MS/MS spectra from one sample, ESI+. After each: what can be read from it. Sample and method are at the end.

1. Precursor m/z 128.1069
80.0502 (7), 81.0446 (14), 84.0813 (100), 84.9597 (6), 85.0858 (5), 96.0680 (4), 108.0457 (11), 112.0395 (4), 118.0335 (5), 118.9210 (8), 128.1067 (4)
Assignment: Ion formula C7H14NO+; adduct and structure open. This scan alone may not settle the call. RT 15 s.

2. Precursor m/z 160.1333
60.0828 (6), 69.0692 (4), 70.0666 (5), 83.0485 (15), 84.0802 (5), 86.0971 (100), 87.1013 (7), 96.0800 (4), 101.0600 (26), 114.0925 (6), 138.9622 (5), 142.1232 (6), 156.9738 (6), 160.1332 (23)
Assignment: Precursor loses C3H9N to 101.0600. Small ions: 101.0600 C5H9O2+, 84.0802 C5H10N+. RT 15 s.

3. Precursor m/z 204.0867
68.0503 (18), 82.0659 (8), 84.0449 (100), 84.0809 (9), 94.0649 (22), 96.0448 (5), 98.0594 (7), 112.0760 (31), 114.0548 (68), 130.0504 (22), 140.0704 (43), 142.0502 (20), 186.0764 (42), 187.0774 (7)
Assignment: Ion formula probably C8H14NO5+. This scan alone may not settle the call. RT 19 s.

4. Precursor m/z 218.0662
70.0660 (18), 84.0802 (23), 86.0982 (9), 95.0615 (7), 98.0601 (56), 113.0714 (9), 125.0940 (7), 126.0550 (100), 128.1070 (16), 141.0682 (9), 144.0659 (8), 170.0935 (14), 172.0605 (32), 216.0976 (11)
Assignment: Precursor loses CH2O2 to 172.0605. Small ions: 126.0550 C6H8NO2+, 98.0601 C5H8NO+, 84.0802 C5H10N+. RT 20 s.

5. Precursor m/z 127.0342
75.0041 (8, C3HF2+), 77.0200 (4, C3H3F2+), 77.0380 (4, C6H5+), 81.0134 (9, C5H2F+), 82.0170 (1), 83.0287 (3, C5H4F+), 87.0223 (1), 96.0370 (3), 99.0035 (1), 101.0192 (73, C5H3F2+), 102.0222 (7), 107.0286 (47, C7H4F+), 108.0317 (6), 127.0343 (100, C7H5F2+ (precursor))
Assignment: Ion formula probably C7H5F2+. Estimated probability 0.51. RT 226 s.

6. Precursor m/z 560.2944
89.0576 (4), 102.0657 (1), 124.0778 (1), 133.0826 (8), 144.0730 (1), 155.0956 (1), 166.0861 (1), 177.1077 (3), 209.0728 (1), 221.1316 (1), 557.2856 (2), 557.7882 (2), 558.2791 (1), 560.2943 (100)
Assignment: Small ions: 166.0861 C9H12NO2+. RT 272 s.

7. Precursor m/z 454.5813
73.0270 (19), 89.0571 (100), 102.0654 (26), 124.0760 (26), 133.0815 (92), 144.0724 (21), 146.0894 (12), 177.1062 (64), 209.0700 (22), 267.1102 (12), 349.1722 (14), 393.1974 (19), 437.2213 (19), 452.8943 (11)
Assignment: Small ions: 124.0760 C7H10NO+, 73.0270 C3H5O2+. RT 284 s.

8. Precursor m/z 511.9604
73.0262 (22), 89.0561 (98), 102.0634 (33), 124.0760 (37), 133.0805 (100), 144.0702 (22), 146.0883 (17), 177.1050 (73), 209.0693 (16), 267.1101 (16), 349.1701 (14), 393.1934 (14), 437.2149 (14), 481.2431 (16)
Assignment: Small ions: 124.0760 C7H10NO+. RT 292 s.

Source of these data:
Species: Homo sapiens
MS platform: maXis
Preparation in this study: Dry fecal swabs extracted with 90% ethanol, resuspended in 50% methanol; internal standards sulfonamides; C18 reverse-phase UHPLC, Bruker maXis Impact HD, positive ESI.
Material: feces (swab extract)
Extract: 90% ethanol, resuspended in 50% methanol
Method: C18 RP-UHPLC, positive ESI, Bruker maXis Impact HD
Study: feeding study
